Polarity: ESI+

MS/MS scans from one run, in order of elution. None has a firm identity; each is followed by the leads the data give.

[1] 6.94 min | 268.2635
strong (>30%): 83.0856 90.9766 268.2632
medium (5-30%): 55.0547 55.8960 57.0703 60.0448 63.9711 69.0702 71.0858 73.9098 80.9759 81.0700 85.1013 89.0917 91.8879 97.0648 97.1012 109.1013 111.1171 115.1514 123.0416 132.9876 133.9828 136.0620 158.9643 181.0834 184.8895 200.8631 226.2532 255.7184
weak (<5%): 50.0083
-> Best ion formula, uncertain: C17H34NO+. Some main peaks are unassigned, so the spectrum may be mixed.

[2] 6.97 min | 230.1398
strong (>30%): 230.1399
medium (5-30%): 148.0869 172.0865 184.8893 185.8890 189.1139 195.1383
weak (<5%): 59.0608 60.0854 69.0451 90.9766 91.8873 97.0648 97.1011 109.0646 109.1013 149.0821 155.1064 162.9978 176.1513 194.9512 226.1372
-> Best ion formula, uncertain: C12H16N5+. The call may need more than this one scan.

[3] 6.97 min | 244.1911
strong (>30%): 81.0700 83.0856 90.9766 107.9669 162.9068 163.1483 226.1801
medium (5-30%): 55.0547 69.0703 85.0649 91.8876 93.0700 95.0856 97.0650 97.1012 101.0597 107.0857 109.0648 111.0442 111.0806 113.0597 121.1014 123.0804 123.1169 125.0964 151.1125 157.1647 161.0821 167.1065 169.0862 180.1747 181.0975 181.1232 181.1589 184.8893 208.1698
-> C13H26NO3+; most likely C13H25NO3 as [M+H]+. No structure assigned. Class: Fatty Acyls. Confidence 0.91.
Possible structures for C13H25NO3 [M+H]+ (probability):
  13-amino-13-oxotridecanoic acid, NC(=O)CCCCCCCCCCCC(=O)O (in silico): 0.13
  N-Undecanoylglycine, CCCCCCCCCCC(=O)NCC(=O)O: 0.05
  none of these: 0.82
Fragment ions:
  m/z 55.0547 C4H7+
  m/z 69.0703 C5H9+
  m/z 81.0700 C6H9+
  m/z 83.0856 C6H11+
  m/z 85.0649 C5H9O+
  m/z 93.0700 C7H9+
  m/z 95.0856 C7H11+
  m/z 97.0650 C6H9O+
  m/z 97.1012 C7H13+
  m/z 101.0597 C5H9O2+
  m/z 107.0857 C8H11+
  m/z 109.0648 C7H9O+
  m/z 111.0442 C6H7O2+
  m/z 111.0806 C7H11O+
  m/z 113.0597 C6H9O2+
  m/z 121.1014 C9H13+
  m/z 123.0804 C8H11O+
  m/z 123.1169 C9H15+
  m/z 125.0964 C8H13O+
  m/z 151.1125 C10H15O+
  m/z 163.1483 C12H19+
  m/z 167.1065 C10H15O2+
  m/z 180.1747 C12H22N+
  m/z 181.1232 C11H17O2+
  m/z 181.1589 C12H21O+
  m/z 208.1698 C13H22NO+
  m/z 226.1801 C13H24NO2+

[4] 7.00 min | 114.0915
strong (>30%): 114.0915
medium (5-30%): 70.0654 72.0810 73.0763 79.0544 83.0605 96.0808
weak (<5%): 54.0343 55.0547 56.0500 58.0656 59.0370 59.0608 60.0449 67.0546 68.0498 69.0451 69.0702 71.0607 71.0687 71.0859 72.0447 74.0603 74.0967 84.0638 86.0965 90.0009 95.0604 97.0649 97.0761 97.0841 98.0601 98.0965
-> C6H12NO+; most likely C6H11NO as [M+H]+. No structure assigned. Confidence 0.77.
Fragment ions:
  m/z 54.0343 C3H4N+
  m/z 55.0547 C4H7+
  m/z 56.0500 C3H6N+
  m/z 58.0656 C3H8N+
  m/z 60.0449 C2H6NO+
  m/z 67.0546 C5H7+
  m/z 68.0498 C4H6N+
  m/z 69.0702 C5H9+
  m/z 70.0654 C4H8N+
  m/z 71.0859 C5H11+
  m/z 72.0447 C3H6NO+
  m/z 72.0810 C4H10N+
  m/z 74.0603 C3H8NO+
  m/z 79.0544 C6H7+
  m/z 86.0965 C5H12N+
  m/z 96.0808 C6H10N+
  m/z 97.0649 C6H9O+
  m/z 98.0601 C5H8NO+
  m/z 114.0915 C6H12NO+ (precursor)

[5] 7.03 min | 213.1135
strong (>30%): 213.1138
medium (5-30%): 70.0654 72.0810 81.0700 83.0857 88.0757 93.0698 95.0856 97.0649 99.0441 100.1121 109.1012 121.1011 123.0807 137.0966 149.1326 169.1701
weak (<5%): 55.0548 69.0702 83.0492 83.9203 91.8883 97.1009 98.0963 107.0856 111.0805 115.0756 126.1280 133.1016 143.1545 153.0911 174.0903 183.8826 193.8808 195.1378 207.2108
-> Fragments with one fitting formula: 153.0911 C9H13O2+, 149.1326 C11H17+, 137.0966 C9H13O+, 133.1016 C10H13+, 123.0807 C8H11O+, 121.1011 C9H13+, 115.0756 C6H11O2+, 111.0805 C7H11O+, 109.1012 C8H13+, 107.0856 C8H11+, 100.1121 C6H14N+, 99.0441 C5H7O2+, 98.0963 C6H12N+, 97.1009 C7H13+, 97.0649 C6H9O+, 95.0856 C7H11+, 93.0698 C7H9+, 83.0857 C6H11+, 83.0492 C5H7O+, 81.0700 C6H9+, 72.0810 C4H10N+, 69.0702 C5H9+.

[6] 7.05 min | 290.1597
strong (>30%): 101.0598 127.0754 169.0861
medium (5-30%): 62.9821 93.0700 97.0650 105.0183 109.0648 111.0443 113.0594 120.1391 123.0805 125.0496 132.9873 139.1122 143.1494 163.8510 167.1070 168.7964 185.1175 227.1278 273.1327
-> C13H24NO6+; most likely C13H20O6 as [M+NH4]+. No structure assigned. Confidence 0.89.
Possible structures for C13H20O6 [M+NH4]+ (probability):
  6,8-dioxotridecanedioic acid, O=C(O)CCCCC(=O)CC(=O)CCCCC(=O)O: 0.05
  CCC1CC(=O)OC(C)CC(=O)OC(C)CC(=O)O1: 0.03
  CC(C)(CC(=O)CC(=O)CC(C)(C)C(=O)O)C(=O)O (in silico): 0.03
  none of these: 0.89
Fragment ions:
  m/z 93.0700 C7H9+
  m/z 97.0650 C6H9O+
  m/z 101.0598 C5H9O2+
  m/z 105.0183 C3H5O4+
  m/z 109.0648 C7H9O+
  m/z 111.0443 C6H7O2+
  m/z 113.0594 C6H9O2+
  m/z 123.0805 C8H11O+
  m/z 127.0754 C7H11O2+
  m/z 139.1122 C9H15O+
  m/z 167.1070 C10H15O2+
  m/z 169.0861 C9H13O3+
  m/z 185.1175 C10H17O3+
  m/z 227.1278 C12H19O4+
  m/z 273.1327 C13H21O6+

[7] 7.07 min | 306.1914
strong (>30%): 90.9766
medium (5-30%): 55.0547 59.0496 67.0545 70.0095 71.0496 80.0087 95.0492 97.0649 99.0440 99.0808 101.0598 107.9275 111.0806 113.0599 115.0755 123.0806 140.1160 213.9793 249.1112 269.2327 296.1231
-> Best ion formula, uncertain: C14H28NO6+. The call may need more than this one scan. Confidence 0.78.
Fragment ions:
  m/z 55.0547 C4H7+
  m/z 59.0496 C3H7O+
  m/z 67.0545 C5H7+
  m/z 71.0496 C4H7O+
  m/z 95.0492 C6H7O+
  m/z 97.0649 C6H9O+
  m/z 99.0440 C5H7O2+
  m/z 99.0808 C6H11O+
  m/z 101.0598 C5H9O2+
  m/z 111.0806 C7H11O+
  m/z 113.0599 C6H9O2+
  m/z 115.0755 C6H11O2+
  m/z 123.0806 C8H11O+

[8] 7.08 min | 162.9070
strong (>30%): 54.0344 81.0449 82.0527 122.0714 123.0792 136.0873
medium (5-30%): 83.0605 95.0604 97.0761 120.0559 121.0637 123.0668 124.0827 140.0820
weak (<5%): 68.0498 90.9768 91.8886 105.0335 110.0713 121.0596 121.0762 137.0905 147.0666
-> Not annotated.

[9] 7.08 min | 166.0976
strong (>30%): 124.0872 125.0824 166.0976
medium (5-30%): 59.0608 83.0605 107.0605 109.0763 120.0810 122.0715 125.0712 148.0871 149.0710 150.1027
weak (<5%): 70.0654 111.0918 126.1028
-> C8H12N3O+; most likely C8H11N3O as [M+H]+. No structure assigned. Confidence 0.88.
Possible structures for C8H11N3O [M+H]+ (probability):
  N-(2,5-dimethylpyrimidin-4-yl)acetamide, CC(=O)Nc1nc(C)ncc1C (in silico): 0.09
  CC(=O)Nc1cnc(C)nc1C (in silico): 0.04
  CC(=O)Nc1nc(C)cnc1C (in silico): 0.04
  none of these: 0.83
Fragment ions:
  m/z 59.0608 C2H7N2+
  m/z 83.0605 C4H7N2+
  m/z 107.0605 C6H7N2+
  m/z 109.0763 C6H9N2+
  m/z 111.0918 C6H11N2+
  m/z 122.0715 C6H8N3+
  m/z 124.0872 C6H10N3+
  m/z 125.0712 C6H9N2O+
  m/z 148.0871 C8H10N3+
  m/z 149.0710 C8H9N2O+
  m/z 166.0976 C8H12N3O+ (precursor)

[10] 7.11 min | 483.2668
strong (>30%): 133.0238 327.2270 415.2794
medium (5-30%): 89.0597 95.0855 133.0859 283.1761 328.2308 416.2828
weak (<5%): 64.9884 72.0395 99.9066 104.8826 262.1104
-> Fragments with one fitting formula: 133.0859 C6H13O3+, 95.0855 C7H11+, 89.0597 C4H9O2+.

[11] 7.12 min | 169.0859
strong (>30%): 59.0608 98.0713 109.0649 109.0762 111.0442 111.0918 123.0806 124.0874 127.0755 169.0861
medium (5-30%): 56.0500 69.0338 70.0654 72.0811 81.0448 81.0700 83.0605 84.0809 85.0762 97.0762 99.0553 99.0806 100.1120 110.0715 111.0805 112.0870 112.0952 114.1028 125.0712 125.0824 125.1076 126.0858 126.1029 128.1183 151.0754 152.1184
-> Precursor loses H2O to 151.0754, C2H2O to 127.0755, CH2O2 to 123.0806, C2H4O2 to 109.0649. Fragments with one fitting formula: 151.0754 C9H11O2+, 127.0755 C7H11O2+, 125.0712 C6H9N2O+, 124.0874 C6H10N3+, 123.0806 C8H11O+, 112.0870 C5H10N3+, 111.0918 C6H11N2+, 111.0805 C7H11O+, 111.0442 C6H7O2+, 110.0715 C5H8N3+, 109.0762 C6H9N2+, 109.0649 C7H9O+, 99.0806 C6H11O+, 99.0553 C4H7N2O+, 98.0713 C4H8N3+, 97.0762 C5H9N2+, 81.0700 C6H9+, 69.0338 C4H5O+, 59.0608 C2H7N2+. Often a marker: 110.0715 (histidine immonium); isomers are possible.

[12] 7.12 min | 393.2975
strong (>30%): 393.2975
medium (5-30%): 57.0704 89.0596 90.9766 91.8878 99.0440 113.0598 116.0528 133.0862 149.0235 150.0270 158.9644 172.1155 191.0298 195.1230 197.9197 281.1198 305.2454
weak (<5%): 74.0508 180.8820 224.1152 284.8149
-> Best ion formula, uncertain: C22H42NaO4+. The call may need more than this one scan.

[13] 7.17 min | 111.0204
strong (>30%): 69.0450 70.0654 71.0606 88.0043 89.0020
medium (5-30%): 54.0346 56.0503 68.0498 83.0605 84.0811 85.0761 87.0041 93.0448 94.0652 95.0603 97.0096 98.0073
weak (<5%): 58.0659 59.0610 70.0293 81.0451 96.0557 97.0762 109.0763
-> No annotation.

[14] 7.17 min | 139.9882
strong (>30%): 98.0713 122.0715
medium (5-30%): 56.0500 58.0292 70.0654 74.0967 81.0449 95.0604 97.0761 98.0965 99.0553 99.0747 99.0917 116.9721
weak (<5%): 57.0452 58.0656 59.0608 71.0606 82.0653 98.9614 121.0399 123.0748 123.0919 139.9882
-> Unknown.

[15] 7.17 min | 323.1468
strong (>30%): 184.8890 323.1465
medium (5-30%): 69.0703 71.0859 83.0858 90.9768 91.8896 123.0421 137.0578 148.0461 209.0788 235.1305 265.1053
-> Best ion formula, uncertain: C15H24NaO6+.

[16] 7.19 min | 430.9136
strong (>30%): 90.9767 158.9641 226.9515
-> Reads as salt cluster ion (C6H6O12Na7+). Confidence 0.84.
